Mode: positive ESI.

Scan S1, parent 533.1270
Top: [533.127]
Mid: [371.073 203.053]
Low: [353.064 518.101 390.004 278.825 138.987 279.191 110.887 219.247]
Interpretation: Unknown. Observed at 1.1 min.

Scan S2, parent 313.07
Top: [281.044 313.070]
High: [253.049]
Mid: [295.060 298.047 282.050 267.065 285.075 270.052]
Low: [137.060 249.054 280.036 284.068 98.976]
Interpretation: Unassigned. Observed at 1.1 min.

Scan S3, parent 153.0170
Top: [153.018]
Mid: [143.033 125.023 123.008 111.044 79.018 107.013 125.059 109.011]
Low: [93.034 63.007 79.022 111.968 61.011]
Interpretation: Small ions: 93.034 C6H5O+, 79.018 C5H3O+. Observed at 1.2 min.

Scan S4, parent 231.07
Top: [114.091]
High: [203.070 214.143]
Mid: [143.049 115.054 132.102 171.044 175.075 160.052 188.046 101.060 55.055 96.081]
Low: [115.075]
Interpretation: Small ions: 115.054 C9H7+, 101.060 C5H9O2+, 55.055 C4H7+. Observed at 1.4 min.

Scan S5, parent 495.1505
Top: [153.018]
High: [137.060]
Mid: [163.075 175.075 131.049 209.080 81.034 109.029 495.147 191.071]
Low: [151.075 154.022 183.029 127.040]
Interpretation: Small ions: 109.029 C6H5O2+, 81.034 C5H5O+. Observed at 1.4 min.

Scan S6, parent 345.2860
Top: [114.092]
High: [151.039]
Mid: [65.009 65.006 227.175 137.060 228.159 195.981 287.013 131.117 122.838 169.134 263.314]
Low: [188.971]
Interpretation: Small ions: 169.134 C9H17N2O+, 114.092 C6H12NO+. Observed at 1.5 min.

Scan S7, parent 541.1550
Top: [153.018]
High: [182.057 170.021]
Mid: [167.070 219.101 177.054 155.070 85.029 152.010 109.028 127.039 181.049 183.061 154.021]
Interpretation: Small ions: 127.039 C6H7O3+, 85.029 C4H5O2+. Observed at 1.6 min.

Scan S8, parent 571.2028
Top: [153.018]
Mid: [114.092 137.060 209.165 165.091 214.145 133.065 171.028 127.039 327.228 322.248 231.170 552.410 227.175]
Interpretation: Small ions: 127.039 C6H7O3+, 114.092 C6H12NO+. Observed at 1.7 min.

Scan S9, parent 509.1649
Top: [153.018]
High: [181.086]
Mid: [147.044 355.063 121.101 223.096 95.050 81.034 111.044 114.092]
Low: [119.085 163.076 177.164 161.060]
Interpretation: Small ions: 114.092 C6H12NO+, 111.044 C6H7O2+, 95.050 C6H7O+, 81.034 C5H5O+. Observed at 2.0 min.

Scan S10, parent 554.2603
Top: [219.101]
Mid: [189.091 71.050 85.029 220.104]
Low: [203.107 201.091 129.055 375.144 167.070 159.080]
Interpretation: Small ions: 85.029 C4H5O2+, 71.050 C4H7O+. Observed at 2.1 min.

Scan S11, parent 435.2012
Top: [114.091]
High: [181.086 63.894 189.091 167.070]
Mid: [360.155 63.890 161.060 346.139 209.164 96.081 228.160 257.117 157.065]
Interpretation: Small ions: 114.091 C6H12NO+, 96.081 C6H10N+. Observed at 2.2 min.

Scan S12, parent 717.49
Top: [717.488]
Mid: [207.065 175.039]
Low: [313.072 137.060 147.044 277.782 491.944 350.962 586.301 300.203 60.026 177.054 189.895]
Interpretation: Unknown. Observed at 2.2 min.

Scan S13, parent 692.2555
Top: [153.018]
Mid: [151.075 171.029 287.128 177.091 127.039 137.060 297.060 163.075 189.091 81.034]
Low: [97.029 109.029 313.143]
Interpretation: Small ions: 127.039 C6H7O3+, 81.034 C5H5O+. Observed at 2.3 min.

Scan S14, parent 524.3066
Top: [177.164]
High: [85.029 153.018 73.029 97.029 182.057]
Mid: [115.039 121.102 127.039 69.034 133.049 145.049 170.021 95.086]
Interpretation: Small ions: 127.039 C6H7O3+, 115.039 C5H7O3+, 97.029 C5H5O2+, 95.086 C7H11+, 85.029 C4H5O2+, 73.029 C3H5O2+, 69.034 C4H5O+. Observed at 2.3 min.

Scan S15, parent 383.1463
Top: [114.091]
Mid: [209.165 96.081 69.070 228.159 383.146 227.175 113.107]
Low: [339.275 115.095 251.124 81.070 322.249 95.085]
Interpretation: Small ions: 114.091 C6H12NO+, 113.107 C6H13N2+, 96.081 C6H10N+, 69.070 C5H9+. Observed at 2.7 min.

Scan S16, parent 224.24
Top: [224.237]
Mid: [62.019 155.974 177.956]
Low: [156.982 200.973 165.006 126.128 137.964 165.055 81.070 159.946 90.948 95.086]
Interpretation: No annotation. Observed at 3.0 min.

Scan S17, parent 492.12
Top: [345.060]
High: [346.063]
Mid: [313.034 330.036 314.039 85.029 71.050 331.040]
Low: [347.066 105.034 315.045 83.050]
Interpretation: Best ion formula, uncertain: C23H23O12+. What was isolated is the M+1 isotope of that ion. Estimated probability 0.67. Observed at 3.2 min.

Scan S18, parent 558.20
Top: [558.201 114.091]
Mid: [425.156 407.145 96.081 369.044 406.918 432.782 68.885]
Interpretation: Small ions: 114.091 C6H12NO+, 96.081 C6H10N+. Observed at 3.3 min.

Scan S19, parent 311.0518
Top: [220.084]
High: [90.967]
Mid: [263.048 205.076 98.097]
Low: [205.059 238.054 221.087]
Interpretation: Small ions: 98.097 C6H12N+. Observed at 3.5 min.

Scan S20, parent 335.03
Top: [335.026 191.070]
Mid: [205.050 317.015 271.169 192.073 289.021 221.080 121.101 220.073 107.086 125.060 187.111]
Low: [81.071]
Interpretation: Small ions: 125.060 C7H9O2+, 107.086 C8H11+, 81.071 C6H9+. Observed at 3.5 min.

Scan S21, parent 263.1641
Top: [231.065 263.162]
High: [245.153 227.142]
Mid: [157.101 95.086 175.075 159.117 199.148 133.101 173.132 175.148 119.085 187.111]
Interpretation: Small ions: 173.132 C13H17+, 159.117 C12H15+, 157.101 C12H13+, 119.085 C9H11+, 95.086 C7H11+. Observed at 3.5 min.

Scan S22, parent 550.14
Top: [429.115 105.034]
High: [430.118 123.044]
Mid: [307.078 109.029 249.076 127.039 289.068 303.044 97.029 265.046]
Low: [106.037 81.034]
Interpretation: Small ions: 127.039 C6H7O3+, 123.044 C7H7O2+, 109.029 C6H5O2+, 97.029 C5H5O2+. Observed at 3.8 min.

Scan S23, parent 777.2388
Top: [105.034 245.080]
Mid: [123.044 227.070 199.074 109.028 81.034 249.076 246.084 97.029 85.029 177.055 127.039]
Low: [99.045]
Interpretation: Small ions: 123.044 C7H7O2+, 109.028 C6H5O2+, 97.029 C5H5O2+, 85.029 C4H5O2+, 81.034 C5H5O+. Observed at 3.9 min.

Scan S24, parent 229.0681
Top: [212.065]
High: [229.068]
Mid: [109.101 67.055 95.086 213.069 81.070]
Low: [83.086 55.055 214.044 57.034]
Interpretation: Small ions: 67.055 C5H7+. Observed at 3.9 min.

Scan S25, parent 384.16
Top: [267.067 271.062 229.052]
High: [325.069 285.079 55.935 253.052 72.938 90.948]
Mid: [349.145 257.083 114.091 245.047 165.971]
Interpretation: Probably not a sample metabolite as such: iron adduct ion, FeC18H32O5+. Estimated probability 0.66. Observed at 3.9 min.

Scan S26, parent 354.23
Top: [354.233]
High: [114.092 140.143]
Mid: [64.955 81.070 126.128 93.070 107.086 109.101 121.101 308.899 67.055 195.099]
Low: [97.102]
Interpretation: Small ions: 140.143 C9H18N+, 126.128 C8H16N+, 114.092 C6H12NO+, 109.101 C8H13+, 107.086 C8H11+, 97.102 C7H13+, 93.070 C7H9+, 81.070 C6H9+, 67.055 C5H7+. Observed at 3.9 min.

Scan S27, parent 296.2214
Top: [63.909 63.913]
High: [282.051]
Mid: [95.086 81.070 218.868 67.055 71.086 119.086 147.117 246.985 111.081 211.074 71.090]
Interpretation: Small ions: 147.117 C11H15+, 119.086 C9H11+, 111.081 C7H11O+, 95.086 C7H11+, 81.070 C6H9+, 71.086 C5H11+, 67.055 C5H7+. Observed at 4.1 min.

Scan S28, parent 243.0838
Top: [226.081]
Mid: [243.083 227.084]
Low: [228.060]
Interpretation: Not annotated. Observed at 4.3 min.

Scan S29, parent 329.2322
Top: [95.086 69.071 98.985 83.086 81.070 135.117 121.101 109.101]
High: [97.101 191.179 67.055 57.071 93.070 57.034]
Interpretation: Small ions: 109.101 C8H13+, 97.101 C7H13+, 95.086 C7H11+, 93.070 C7H9+, 83.086 C6H11+, 81.070 C6H9+, 69.071 C5H9+, 67.055 C5H7+, 57.071 C4H9+, 57.034 C3H5O+. Observed at 4.5 min.

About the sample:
Sample origin: Euphorbiaceae
Instrument: Q-Exactive Plus
Preparation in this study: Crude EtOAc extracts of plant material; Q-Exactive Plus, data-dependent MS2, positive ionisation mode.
Setting: New Caledonia
Extract: ethyl acetate
Material: plant crude extract
Method: Q-Exactive Plus, ddMS2, positive mode
Project: New Caledonian Euphorbiaceae part1
